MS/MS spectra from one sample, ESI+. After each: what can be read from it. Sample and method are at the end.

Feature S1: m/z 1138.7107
#1 1138.7118=100 [C63H100N3O15+ (precursor)]
#2 632.4111=27 [C31H58N3O10+]
#3 1120.7002=23 [C63H98N3O14+ (H2O lost)]
#4 560.3542=14
#5 660.4059=13 [C32H58N3O11+]
#6 1094.7108=12
#7 872.5625=11
#8 596.3923=10
#9 614.4005=7
#10 1121.7003=6
#11 1076.6954=6
#12 633.4144=6
#13 1095.7137=5
#14 1102.6884=4 [C63H96N3O13+ (2 H2O lost)]
Annotation: Best ion formula, uncertain: C63H100N3O15+. Estimated probability 0.51. Retention time: 6.1 min.

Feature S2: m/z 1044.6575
#1 1044.6584=100 [C53H94N3O17+ (precursor)]
#2 1000.6685=94 [C52H94N3O15+ (CO2 lost)]
#3 982.6572=41 [C52H92N3O14+ (CH2O3 lost)]
#4 1026.6469=34 [C53H92N3O16+ (H2O lost)]
#5 1001.6710=26
#6 964.6462=16 [C52H90N3O13+ (CH4O4 lost)]
#7 999.6926=16
#8 1008.6362=15 [C53H90N3O15+ (2 H2O lost)]
#9 940.6469=12 [C50H90N3O13+]
#10 983.6603=11
#11 1027.6500=9
#12 965.6486=4
#13 1009.6395=4
#14 941.6509=3
Annotation: Tentatively Neocopiamycin A, CC(CCCC=CCCCNC(=N)N)CC(C)C1OC(=O)C=CC(C)C(O)CC(O)C(C)C(O)CCC(C)C(O)CC2(O)OC(CC(OC(=O)CC(=O)O)CC(O)CC(O)C(C)C(O)C=CC1C)CC(O)C2O or a related isomer (C53H93N3O17, [M+H]+). Class: Macrolides and analogues. Estimated probability 0.53. Retention time: 6.0 min.
Structure candidates for C53H93N3O17 [M+H]+, most likely first: Neocopiamycin A, CC(CCCC=CCCCNC(=N)N)CC(C)C1OC(=O)C=CC(C)C(O)CC(O)C(C)C(O)CCC(C)C(O)CC2(O)OC(CC(OC(=O)CC(=O)O)CC(O)CC(O)C(C)C(O)C=CC1C)CC(O)C2O (45%); CNC(=N)NCCCC=CCCCC(C)CC(C)C1CC=CC(O)C(C)C(O)CC(O)CC(OC(=O)CC(=O)O)CC2CC(O)C(O)C(O)(CC(O)C(C)CCC(O)C(C)C(O)CC(O)C(C)C=CC(=O)O1)O2 (in silico) (3%); not listed (52%)

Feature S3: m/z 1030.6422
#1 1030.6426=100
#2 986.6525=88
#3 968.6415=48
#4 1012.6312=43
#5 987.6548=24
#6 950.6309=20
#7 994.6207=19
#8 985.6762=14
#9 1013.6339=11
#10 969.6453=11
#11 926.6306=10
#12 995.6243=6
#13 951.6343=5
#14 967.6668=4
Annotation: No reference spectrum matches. Formula: undetermined. Mass differences fit H2O to 1012.6312, 2 H2O to 994.6207, CO2 to 986.6525. Retention time: 6.1 min.

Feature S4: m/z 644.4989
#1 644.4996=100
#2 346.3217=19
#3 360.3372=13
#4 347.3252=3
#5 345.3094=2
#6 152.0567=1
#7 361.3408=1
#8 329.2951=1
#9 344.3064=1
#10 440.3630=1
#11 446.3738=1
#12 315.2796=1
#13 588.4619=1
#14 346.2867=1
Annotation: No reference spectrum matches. Candidate ion formulas, none certain: C38H66N3O5+ (94% of fragment height). Retention time: 6.0 min.

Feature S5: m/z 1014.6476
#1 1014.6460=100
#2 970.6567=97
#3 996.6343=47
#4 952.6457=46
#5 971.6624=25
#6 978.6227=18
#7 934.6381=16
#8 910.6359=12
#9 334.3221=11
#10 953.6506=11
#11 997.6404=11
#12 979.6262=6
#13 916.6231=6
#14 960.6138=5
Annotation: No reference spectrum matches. Formula: undetermined. Mass differences fit H2O to 996.6343, 2 H2O to 978.6227, CO2 to 970.6567. Retention time: 6.1 min.

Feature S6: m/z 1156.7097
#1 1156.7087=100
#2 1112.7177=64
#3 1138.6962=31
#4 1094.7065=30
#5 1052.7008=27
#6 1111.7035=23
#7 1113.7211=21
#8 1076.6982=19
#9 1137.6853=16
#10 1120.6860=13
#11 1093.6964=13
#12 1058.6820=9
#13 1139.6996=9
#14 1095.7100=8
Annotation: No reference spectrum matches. Formula: undetermined. Mass differences fit H2O to 1138.6962, 2 H2O to 1120.6860, CO2 to 1112.7177. Retention time: 6.1 min.

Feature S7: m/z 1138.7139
#1 1138.7148=100 [C63H100N3O15+ (precursor)]
#2 632.4117=30 [C31H58N3O10+]
#3 660.4065=18 [C32H58N3O11+]
#4 1120.7037=17 [C63H98N3O14+ (H2O lost)]
#5 560.3541=14
#6 872.5626=10
#7 614.4012=6
#8 1121.7067=5
#9 596.3905=4
#10 633.4149=4
#11 1060.6671=4 [C57H94N3O15+ (C6H6 lost)]
#12 1102.6925=3 [C63H96N3O13+ (2 H2O lost)]
#13 661.4099=3
#14 542.3432=2
Annotation: Best ion formula, uncertain: C63H100N3O15+. Estimated probability 0.51. Retention time: 5.9 min.

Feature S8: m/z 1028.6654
#1 1028.6628=100 [C53H94N3O16+ (precursor)]
#2 984.6740=91 [C52H94N3O14+ (CO2 lost)]
#3 985.6780=26
#4 1010.6506=19 [C53H92N3O15+ (H2O lost)]
#5 966.6619=18 [C52H92N3O13+ (CH2O3 lost)]
#6 924.6549=16 [C50H90N3O12+]
#7 948.6527=12 [C52H90N3O12+ (CH4O4 lost)]
#8 983.6765=9
#9 992.6408=9 [C53H90N3O14+ (2 H2O lost)]
#10 974.6333=9 [C53H88N3O13+ (3 H2O lost)]
#11 930.6429=6
#12 1011.6490=6
#13 870.6201=6 [C50H84N3O9+]
#14 967.6613=5
Annotation: C53H94N3O16+; most likely C53H93N3O16 as [M+H]+. No structure assigned. Estimated probability 0.70. Retention time: 5.9 min.

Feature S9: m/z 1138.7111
#1 1138.7123=100 [C63H100N3O15+ (precursor)]
#2 632.4116=23 [C31H58N3O10+]
#3 1120.7012=20 [C63H98N3O14+ (H2O lost)]
#4 560.3541=16
#5 660.4062=16 [C32H58N3O11+]
#6 872.5628=11
#7 561.3574=6
#8 614.4012=6
#9 1121.7056=6
#10 596.3905=5
#11 1119.6915=4 [C63H97N3O14+•]
#12 1102.6918=4 [C63H96N3O13+ (2 H2O lost)]
#13 1060.6674=3 [C57H94N3O15+ (C6H6 lost)]
#14 873.5663=3
Annotation: Best ion formula, uncertain: C63H100N3O15+. Estimated probability 0.51. Retention time: 6.0 min.

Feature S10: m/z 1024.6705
#1 980.6782=100 [C53H94N3O13+ (CO2 lost)]
#2 1024.6671=88 [C54H94N3O15+ (precursor)]
#3 981.6804=25
#4 962.6676=15 [C53H92N3O12+ (CH2O3 lost)]
#5 920.6585=12 [C51H90N3O11+]
#6 1006.6572=10 [C54H92N3O14+ (H2O lost)]
#7 979.6697=8
#8 963.6690=6
#9 944.6470=6
#10 988.6409=5
#11 360.3384=4
#12 961.6531=4
#13 921.6634=3
#14 902.6483=3
Annotation: C54H94N3O15+; most likely C54H93N3O15 as [M+H]+. No structure assigned. Estimated probability 0.71. Retention time: 6.0 min.

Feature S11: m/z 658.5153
#1 658.5151=100 [C39H68N3O5+ (precursor)]
#2 360.3374=30 [C23H42N3+]
#3 359.3250=5 [C20H43N2O3+]
#4 361.3408=4
#5 358.3217=3 [C23H40N3+]
#6 343.3110=1 [C23H39N2+]
#7 329.2960=1
#8 304.2999=1
#9 460.3904=1
Annotation: Best ion formula, uncertain: C39H68N3O5+. Estimated probability 0.51. Retention time: 6.1 min.

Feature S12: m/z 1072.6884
#1 1028.6995=100 [C54H98N3O15+ (CO2 lost)]
#2 1072.6882=92 [C55H98N3O17+ (precursor)]
#3 1029.7024=26
#4 1010.6874=20 [C54H96N3O14+ (CH2O3 lost)]
#5 968.6787=13 [C52H94N3O13+]
#6 1054.6689=13
#7 992.6744=5 [C54H94N3O13+ (CH4O4 lost)]
#8 1036.6589=5
#9 343.3107=5 [C23H39N2+]
#10 1011.6896=5
#11 1055.6715=4
#12 969.6833=3
Annotation: C55H98N3O17+; most likely C55H97N3O17 as [M+H]+. No structure assigned. Estimated probability 0.89. Retention time: 5.9 min.

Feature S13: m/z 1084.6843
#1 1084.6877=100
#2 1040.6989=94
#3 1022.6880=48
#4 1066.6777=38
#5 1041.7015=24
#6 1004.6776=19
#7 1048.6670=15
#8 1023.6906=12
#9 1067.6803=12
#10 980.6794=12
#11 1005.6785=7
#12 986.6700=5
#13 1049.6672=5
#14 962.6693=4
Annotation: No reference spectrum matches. Formula: undetermined. Mass differences fit H2O to 1066.6777, 2 H2O to 1048.6670. Retention time: 6.1 min.

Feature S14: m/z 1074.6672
#1 1074.6686=100 [C54H96N3O18+ (precursor)]
#2 1030.6792=86 [C53H96N3O16+ (CO2 lost)]
#3 1056.6573=42 [C54H94N3O17+ (H2O lost)]
#4 1012.6678=39 [C53H94N3O15+ (CH2O3 lost)]
#5 1031.6821=25
#6 1029.7028=19
#7 1038.6460=18 [C54H92N3O16+ (2 H2O lost)]
#8 994.6556=14 [C53H92N3O14+ (CH4O4 lost)]
#9 1057.6599=13
#10 1013.6704=11
#11 970.6581=9 [C51H92N3O14+]
#12 1039.6519=6
#13 995.6597=5
#14 1011.6870=4
Annotation: Best ion formula, uncertain: C54H96N3O18+. Estimated probability 0.61. Retention time: 6.0 min.

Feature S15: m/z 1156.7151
#1 1156.7151=100 [C64H102NO17+ (precursor)]
#2 1112.7213=49 [C63H102NO15+ (CO2 lost)]
#3 1138.7040=20 [C64H100NO16+ (H2O lost)]
#4 1113.7222=17
#5 1094.7084=15 [C63H100NO14+ (CH2O3 lost)]
#6 650.4231=9
#7 1076.6991=9 [C63H98NO13+ (CH4O4 lost)]
#8 1139.7073=8
#9 1120.6874=7 [C64H98NO15+ (2 H2O lost)]
#10 578.3646=6
#11 1095.7162=6 [C63H101NO14+•]
#12 1137.7068=6
#13 678.4193=5 [C37H60NO10+]
#14 1052.7058=4 [C61H98NO13+]
Annotation: Best ion formula, uncertain: C64H102NO17+. Another ion of the same compound would help confirm this. Estimated probability 0.53. Retention time: 6.0 min.

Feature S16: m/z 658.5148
#1 658.5154=100 [C39H68N3O5+ (precursor)]
#2 360.3372=34 [C23H42N3+]
#3 361.3406=4
#4 343.3108=2 [C23H39N2+]
#5 329.2949=1
#6 460.3897=1
Annotation: Best ion formula, uncertain: C39H68N3O5+. Estimated probability 0.51. Retention time: 6.0 min.

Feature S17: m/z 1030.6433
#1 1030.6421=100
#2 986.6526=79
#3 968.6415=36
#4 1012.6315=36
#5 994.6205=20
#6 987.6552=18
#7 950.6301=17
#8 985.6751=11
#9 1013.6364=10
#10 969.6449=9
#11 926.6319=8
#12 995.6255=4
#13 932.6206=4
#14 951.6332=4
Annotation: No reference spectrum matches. Formula: undetermined. Mass differences fit H2O to 1012.6315, 2 H2O to 994.6205, CO2 to 986.6526. Retention time: 6.0 min.

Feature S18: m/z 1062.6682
#1 1062.6689=100 [C53H96N3O18+ (precursor)]
#2 1018.6798=60 [C52H96N3O16+ (CO2 lost)]
#3 1044.6578=31 [C53H94N3O17+ (H2O lost)]
#4 1000.6681=25 [C52H94N3O15+ (CH2O3 lost)]
#5 1019.6820=15
#6 1026.6470=15 [C53H92N3O16+ (2 H2O lost)]
#7 1017.6958=14
#8 982.6573=10 [C52H92N3O14+ (CH4O4 lost)]
#9 1045.6609=10
#10 1001.6719=7
#11 958.6588=5 [C50H92N3O14+]
#12 1027.6508=4
#13 999.6838=3
#14 983.6590=3
Annotation: Best ion formula, uncertain: C53H96N3O18+. Another ion of the same compound would help confirm this. Estimated probability 0.84. Retention time: 5.9 min.

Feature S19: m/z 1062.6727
#1 1062.6718=100 [C53H96N3O18+ (precursor)]
#2 1018.6840=62 [C52H96N3O16+ (CO2 lost)]
#3 1017.6984=42
#4 1044.6583=30 [C53H94N3O17+ (H2O lost)]
#5 1000.6697=24 [C52H94N3O15+ (CH2O3 lost)]
#6 1019.6835=15
#7 1026.6472=13 [C53H92N3O16+ (2 H2O lost)]
#8 982.6578=9 [C52H92N3O14+ (CH4O4 lost)]
#9 1045.6621=9
#10 999.6901=9
#11 1001.6707=7
#12 957.6764=6 [C52H95NO14+•]
#13 1043.6771=5
#14 958.6669=5
Annotation: Best ion formula, uncertain: C53H96N3O18+. Another ion of the same compound would help confirm this. Estimated probability 0.70. Retention time: 5.9 min.

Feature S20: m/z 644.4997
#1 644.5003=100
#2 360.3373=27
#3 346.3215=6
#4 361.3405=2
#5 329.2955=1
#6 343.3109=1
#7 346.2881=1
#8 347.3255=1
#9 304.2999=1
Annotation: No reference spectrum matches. Candidate ion formulas, none certain: C38H66N3O5+ (100% of fragment height). Retention time: 6.1 min.

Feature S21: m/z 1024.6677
#1 980.6782=100 [C53H94N3O13+ (CO2 lost)]
#2 1024.6676=76 [C54H94N3O15+ (precursor)]
#3 981.6810=27
#4 962.6681=14 [C53H92N3O12+ (CH2O3 lost)]
#5 920.6569=13 [C51H90N3O11+]
#6 1006.6566=7 [C54H92N3O14+ (H2O lost)]
#7 360.3377=5 [C23H42N3+]
#8 963.6716=4
#9 921.6578=3
#10 902.6453=2
#11 944.6562=2
#12 343.3110=2
Annotation: C54H94N3O15+; most likely C54H93N3O15 as [M+H]+. No structure assigned. Estimated probability 0.71. Retention time: 5.9 min.

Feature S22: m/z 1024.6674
#1 1024.6674=100 [C54H94N3O15+ (precursor)]
#2 980.6776=91 [C53H94N3O13+ (CO2 lost)]
#3 981.6813=23
#4 962.6678=11 [C53H92N3O12+ (CH2O3 lost)]
#5 920.6567=8 [C51H90N3O11+]
#6 1006.6575=6 [C54H92N3O14+ (H2O lost)]
#7 963.6707=3
#8 360.3370=3
#9 921.6602=2
Annotation: C54H94N3O15+; most likely C54H93N3O15 as [M+H]+. No structure assigned. Estimated probability 0.71. Retention time: 6.1 min.

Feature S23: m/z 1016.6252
#1 1016.6258=100 [C51H90N3O17+ (precursor)]
#2 972.6361=78 [C50H90N3O15+ (CO2 lost)]
#3 954.6255=45 [C50H88N3O14+ (CH2O3 lost)]
#4 998.6152=41 [C51H88N3O16+ (H2O lost)]
#5 980.6047=24 [C51H86N3O15+ (2 H2O lost)]
#6 973.6397=23
#7 936.6151=23 [C50H86N3O13+ (CH4O4 lost)]
#8 999.6190=13
#9 955.6289=13
#10 912.6151=10 [C48H86N3O13+]
#11 981.6073=8
#12 937.6185=7
#13 918.6053=5 [C50H84N3O12+ (CH6O5 lost)]
#14 318.2902=4 [C20H36N3+]
Annotation: C51H90N3O17+; most likely C51H89N3O17 as [M+H]+. No structure assigned. Class: Macrolides and analogues. Estimated probability 0.80. Retention time: 6.0 min.

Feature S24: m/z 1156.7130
#1 1156.7184=100 [C64H102NO17+ (precursor)]
#2 1112.7205=41 [C63H102NO15+ (CO2 lost)]
#3 1138.7075=18 [C64H100NO16+ (H2O lost)]
#4 650.4227=15
#5 1113.7239=13
#6 1094.7104=12 [C63H100NO14+ (CH2O3 lost)]
#7 1076.6932=9 [C59H98NO16+ (C5H4O lost)]
#8 678.4165=8 [C34H62O13+•]
#9 1120.6926=6 [C64H98NO15+ (2 H2O lost)]
#10 1139.7107=6
#11 578.3646=6
#12 1084.6809=5
#13 890.5729=5
#14 1085.6858=4
Annotation: Best ion formula, uncertain: C64H102NO17+. Another ion of the same compound would help confirm this. Estimated probability 0.63. Retention time: 5.9 min.

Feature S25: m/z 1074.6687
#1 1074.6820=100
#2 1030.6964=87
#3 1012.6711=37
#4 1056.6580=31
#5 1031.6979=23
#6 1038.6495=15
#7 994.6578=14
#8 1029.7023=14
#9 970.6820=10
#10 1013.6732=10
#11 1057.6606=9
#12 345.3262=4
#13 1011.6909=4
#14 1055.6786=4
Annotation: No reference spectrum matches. Formula: undetermined. Mass differences fit H2O to 1056.6580, 2 H2O to 1038.6495. Retention time: 6.1 min.

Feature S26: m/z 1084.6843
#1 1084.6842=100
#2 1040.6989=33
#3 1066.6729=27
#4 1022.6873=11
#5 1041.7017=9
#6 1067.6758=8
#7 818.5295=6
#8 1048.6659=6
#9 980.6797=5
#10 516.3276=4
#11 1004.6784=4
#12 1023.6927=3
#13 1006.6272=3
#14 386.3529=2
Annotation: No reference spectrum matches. Formula: undetermined. Mass differences fit H2O to 1066.6729, 2 H2O to 1048.6659. Retention time: 6.0 min.

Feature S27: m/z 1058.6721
#1 1014.6834=100 [C53H96N3O15+ (CO2 lost)]
#2 1058.6729=100 [C54H96N3O17+ (precursor)]
#3 1015.6863=34
#4 996.6725=20 [C53H94N3O14+ (CH2O3 lost)]
#5 954.6617=16 [C51H92N3O13+]
#6 1040.6620=13 [C54H94N3O16+ (H2O lost)]
#7 997.6760=6
#8 978.6613=5 [C53H92N3O13+ (CH4O4 lost)]
#9 955.6649=5
#10 1022.6517=5 [C54H92N3O15+ (2 H2O lost)]
#11 1041.6655=4
#12 1013.6721=3
#13 936.6519=3
#14 979.6643=2
Annotation: [M+H]+ of C54H95N3O17; probably Niphithricin A, Copiamycin, CNC(=N)NCCCC=CCCCC(C)CC(C)C1OC(=O)C=CC(C)C(O)CC(O)C(C)C(O)CCC(C)C(O)CC2(O)OC(CC(OC(=O)CC(=O)O)CC(O)CC(O)C(C)C(O)C=CC1C)CC(O)C2O or a near isomer. Class: Macrolides and analogues. Estimated probability 0.77. Retention time: 6.0 min.
Structure candidates for C54H95N3O17 [M+H]+, most likely first: Niphithricin A, Copiamycin, CNC(=N)NCCCC=CCCCC(C)CC(C)C1OC(=O)C=CC(C)C(O)CC(O)C(C)C(O)CCC(C)C(O)CC2(O)OC(CC(OC(=O)CC(=O)O)CC(O)CC(O)C(C)C(O)C=CC1C)CC(O)C2O (36%); not listed (64%)

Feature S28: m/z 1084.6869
#1 1040.6991=100 [C55H98N3O15+ (CO2 lost)]
#2 1084.6881=98 [C56H98N3O17+ (precursor)]
#3 1022.6883=50 [C55H96N3O14+ (CH2O3 lost)]
#4 1066.6776=37 [C56H96N3O16+ (H2O lost)]
#5 1041.7021=26
#6 1004.6778=22 [C55H94N3O13+ (CH4O4 lost)]
#7 1023.6910=17
#8 1048.6678=17 [C56H94N3O15+ (2 H2O lost)]
#9 980.6783=13 [C53H94N3O13+]
#10 1067.6812=12
#11 1005.6802=6
#12 1049.6722=6
#13 962.6671=5 [C53H92N3O12+]
#14 986.6697=4
Annotation: Best ion formula, uncertain: C56H98N3O17+. Another ion of the same compound would help confirm this. Estimated probability 0.57. Retention time: 6.1 min.

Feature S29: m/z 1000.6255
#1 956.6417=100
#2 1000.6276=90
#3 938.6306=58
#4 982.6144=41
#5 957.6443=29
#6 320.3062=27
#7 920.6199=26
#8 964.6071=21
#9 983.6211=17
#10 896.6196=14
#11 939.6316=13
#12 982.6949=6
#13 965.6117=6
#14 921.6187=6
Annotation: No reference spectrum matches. Formula: undetermined. Mass differences fit H2O to 982.6144, 2 H2O to 964.6071. Retention time: 6.0 min.

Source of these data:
Species: Streptomyces sp.
Instrument: Q Exactive
Study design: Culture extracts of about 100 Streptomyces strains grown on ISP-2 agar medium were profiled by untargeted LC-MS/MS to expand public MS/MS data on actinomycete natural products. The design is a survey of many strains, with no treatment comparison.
Run details: time: 14 days; medium: ISP-2 agar; method: C18 reversed phase, positive mode DDA, Q Exactive; material: culture extract; extract: methanol
Project: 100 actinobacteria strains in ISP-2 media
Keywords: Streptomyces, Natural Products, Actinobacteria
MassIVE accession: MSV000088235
